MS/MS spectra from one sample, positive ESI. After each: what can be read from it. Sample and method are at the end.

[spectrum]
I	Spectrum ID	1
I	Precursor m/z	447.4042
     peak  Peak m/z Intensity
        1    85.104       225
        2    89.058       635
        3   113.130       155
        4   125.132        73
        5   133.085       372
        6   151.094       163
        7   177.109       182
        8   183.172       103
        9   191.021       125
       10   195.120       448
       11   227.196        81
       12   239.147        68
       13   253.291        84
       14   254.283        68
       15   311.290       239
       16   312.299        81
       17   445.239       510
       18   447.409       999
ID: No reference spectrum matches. Formula: undetermined. Small ions: 125.132 C9H17+. Retention time: 512 s.

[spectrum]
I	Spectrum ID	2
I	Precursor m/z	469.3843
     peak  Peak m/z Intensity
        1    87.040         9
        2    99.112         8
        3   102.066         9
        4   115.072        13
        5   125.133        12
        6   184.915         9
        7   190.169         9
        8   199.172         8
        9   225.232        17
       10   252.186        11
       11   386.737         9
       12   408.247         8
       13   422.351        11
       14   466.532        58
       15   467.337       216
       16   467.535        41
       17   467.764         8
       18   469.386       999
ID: Best ion formula, uncertain: C26H54NaO5+. This ion alone may not settle the call. Retention time: 513 s.

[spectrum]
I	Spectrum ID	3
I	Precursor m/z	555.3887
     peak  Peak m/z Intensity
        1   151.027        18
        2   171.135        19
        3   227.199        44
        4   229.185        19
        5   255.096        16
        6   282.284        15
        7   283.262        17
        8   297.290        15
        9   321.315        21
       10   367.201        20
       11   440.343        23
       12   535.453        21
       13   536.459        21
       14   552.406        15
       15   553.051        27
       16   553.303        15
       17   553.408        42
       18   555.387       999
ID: Best ion formula, uncertain: C29H56NaO8+. This ion alone may not settle the call. Retention time: 513 s.

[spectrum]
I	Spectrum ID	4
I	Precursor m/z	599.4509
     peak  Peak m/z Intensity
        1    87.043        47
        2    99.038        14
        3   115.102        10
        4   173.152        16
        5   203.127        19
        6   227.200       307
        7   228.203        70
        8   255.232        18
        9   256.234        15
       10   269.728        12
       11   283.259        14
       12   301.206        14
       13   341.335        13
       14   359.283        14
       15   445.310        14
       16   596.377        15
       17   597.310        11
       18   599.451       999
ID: Best ion formula, uncertain: C32H64NaO8+. This ion alone may not settle the call. Retention time: 518 s.
Peak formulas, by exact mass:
  87.043 C4H7O2+
  203.127 C10H19O4+
  227.200 C14H27O2+
  255.232 C16H31O2+
  445.310 C22H46NaO7+
  599.451 C32H64NaO8+ precursor

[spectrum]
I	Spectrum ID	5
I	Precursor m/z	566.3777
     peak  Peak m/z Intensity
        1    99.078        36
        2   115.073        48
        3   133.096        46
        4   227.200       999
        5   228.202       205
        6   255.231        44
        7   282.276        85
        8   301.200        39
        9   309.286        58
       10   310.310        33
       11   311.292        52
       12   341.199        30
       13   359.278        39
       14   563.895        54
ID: Best ion formula, uncertain: C28H57NO8P+. A better scan would help confirm this. Retention time: 518 s.
Peak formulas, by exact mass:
  227.200 C14H27O2+
  255.231 C16H31O2+
  311.292 C20H39O2+

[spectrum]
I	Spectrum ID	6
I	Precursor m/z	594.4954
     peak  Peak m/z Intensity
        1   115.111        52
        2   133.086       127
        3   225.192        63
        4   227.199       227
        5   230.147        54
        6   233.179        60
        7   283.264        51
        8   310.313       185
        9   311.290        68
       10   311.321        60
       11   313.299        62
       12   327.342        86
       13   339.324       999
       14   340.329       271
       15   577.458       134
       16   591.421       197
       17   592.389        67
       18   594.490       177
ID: Best ion formula, uncertain: C32H68NO8+. This ion alone may not settle the call. Much of the strong signal is not assigned to this ion. Retention time: 518 s.

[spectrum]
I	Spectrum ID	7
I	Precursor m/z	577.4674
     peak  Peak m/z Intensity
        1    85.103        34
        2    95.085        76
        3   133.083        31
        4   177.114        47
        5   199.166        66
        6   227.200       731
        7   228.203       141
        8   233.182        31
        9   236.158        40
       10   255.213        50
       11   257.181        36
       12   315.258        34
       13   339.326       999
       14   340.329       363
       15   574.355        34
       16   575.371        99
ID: Best ion formula, uncertain: C32H65O8+. A better scan would help confirm this. Retention time: 519 s.
Chance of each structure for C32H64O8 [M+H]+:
  CCCCCCCCCCCCCCCCCC(=O)OCCCCOCCOCCOCCOCCOCCO 10%
  CCCCCCCCC=CCCCCCCCCOCCOCCOCCOCCOCCOCCOCCO 3%
  something else 87%
Peak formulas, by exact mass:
  95.085 C7H11+
  227.200 C14H27O2+
  339.326 C22H43O2+

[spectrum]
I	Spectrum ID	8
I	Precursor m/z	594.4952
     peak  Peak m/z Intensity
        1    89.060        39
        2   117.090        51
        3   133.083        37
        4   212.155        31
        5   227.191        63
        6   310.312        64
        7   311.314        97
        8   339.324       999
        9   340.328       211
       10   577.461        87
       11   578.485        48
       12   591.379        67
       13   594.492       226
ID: Best ion formula, uncertain: C32H68NO8+. This ion alone may not settle the call. Much of the strong signal is not assigned to this ion. Retention time: 519 s.

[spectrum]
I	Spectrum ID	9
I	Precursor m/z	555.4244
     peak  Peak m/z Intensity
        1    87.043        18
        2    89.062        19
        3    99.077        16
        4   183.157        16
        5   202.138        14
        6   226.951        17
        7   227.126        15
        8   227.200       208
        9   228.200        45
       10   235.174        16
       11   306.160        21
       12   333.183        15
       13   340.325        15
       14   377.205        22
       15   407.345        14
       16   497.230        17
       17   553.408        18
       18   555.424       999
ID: Best ion formula, uncertain: C30H60NaO7+. Retention time: 520 s.
Peak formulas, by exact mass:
  227.126 C10H20NaO4+
  227.200 C14H27O2+
  555.424 C30H60NaO7+ precursor

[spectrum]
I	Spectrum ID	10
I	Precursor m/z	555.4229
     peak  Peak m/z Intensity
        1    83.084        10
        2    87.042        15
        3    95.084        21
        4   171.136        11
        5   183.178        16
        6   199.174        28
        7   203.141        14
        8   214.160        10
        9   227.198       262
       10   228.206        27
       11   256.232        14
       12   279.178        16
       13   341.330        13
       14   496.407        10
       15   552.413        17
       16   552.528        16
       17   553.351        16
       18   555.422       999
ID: Ion formula C30H60NaO7+; adduct and structure open. A better scan would help confirm this. Retention time: 520 s.

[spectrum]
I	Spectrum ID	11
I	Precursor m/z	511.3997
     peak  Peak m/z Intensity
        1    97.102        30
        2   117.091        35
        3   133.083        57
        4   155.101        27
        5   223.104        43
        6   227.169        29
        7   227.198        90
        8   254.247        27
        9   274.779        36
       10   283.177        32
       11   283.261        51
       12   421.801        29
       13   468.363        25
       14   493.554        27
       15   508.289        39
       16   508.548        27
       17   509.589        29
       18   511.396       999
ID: Best ion formula, uncertain: C28H56NaO6+. A better scan would help confirm this. Retention time: 521 s.

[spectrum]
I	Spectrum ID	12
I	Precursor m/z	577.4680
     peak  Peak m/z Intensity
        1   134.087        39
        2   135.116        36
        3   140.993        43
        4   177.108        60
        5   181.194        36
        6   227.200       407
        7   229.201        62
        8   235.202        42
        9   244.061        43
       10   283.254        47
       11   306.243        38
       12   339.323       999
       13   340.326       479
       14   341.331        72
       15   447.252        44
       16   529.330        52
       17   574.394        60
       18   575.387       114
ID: Best ion formula, uncertain: C32H65O8+. A better scan would help confirm this. Retention time: 521 s.
Chance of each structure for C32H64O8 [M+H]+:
  CCCCCCCCCCCCCCCCCC(=O)OCCCCOCCOCCOCCOCCOCCO 14%
  CCCCCCCCC=CCCCCCCCCOCCOCCOCCOCCOCCOCCOCCO 4%
  something else 82%
Peak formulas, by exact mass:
  227.200 C14H27O2+
  339.323 C22H43O2+

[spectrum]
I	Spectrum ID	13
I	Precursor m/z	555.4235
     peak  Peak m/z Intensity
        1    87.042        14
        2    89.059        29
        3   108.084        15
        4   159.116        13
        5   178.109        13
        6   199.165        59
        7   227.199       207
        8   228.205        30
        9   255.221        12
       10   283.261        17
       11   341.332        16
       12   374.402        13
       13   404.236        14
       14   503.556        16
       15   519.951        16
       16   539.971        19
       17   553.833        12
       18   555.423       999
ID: Tentatively CCCCCCCCCCCC(=O)OCCOCCOCCOCCOCCOCCCCCCCC or a related isomer (C30H60O7, [M+Na]+). A better scan would help confirm this. Retention time: 521 s.
Chance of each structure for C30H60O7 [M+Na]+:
  CCCCCCCCCCCC(=O)OCCOCCOCCOCCOCCOCCCCCCCC 63%
  something else 37%
Peak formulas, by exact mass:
  159.116 C12H15+
  227.199 C14H27O2+
  283.261 C18H35O2+
  555.423 C30H60NaO7+ precursor

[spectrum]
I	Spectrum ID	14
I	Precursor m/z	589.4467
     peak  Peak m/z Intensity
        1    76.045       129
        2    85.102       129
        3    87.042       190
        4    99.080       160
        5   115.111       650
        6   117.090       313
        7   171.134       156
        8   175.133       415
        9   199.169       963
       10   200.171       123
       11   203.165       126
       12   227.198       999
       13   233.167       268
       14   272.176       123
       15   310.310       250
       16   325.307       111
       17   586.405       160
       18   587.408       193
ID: Best ion formula, uncertain: C36H61O6+. Retention time: 522 s.

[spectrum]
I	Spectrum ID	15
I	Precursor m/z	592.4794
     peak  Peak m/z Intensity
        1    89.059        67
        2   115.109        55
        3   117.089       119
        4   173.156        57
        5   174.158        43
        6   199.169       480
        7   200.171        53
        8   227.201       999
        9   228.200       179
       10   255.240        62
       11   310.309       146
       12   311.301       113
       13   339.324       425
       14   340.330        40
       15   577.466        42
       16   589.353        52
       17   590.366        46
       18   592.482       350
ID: Best ion formula, uncertain: C32H66NO8+. A better scan would help confirm this. Retention time: 522 s.
Peak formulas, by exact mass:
  199.169 C12H23O2+
  227.201 C14H27O2+
  310.309 C20H40NO+
  339.324 C22H43O2+
  592.482 C32H66NO8+ precursor

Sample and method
Acquired on: maXis
Study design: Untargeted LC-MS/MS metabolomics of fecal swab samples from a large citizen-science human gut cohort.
Run type: blank
Project: AmericanGut3K dataset
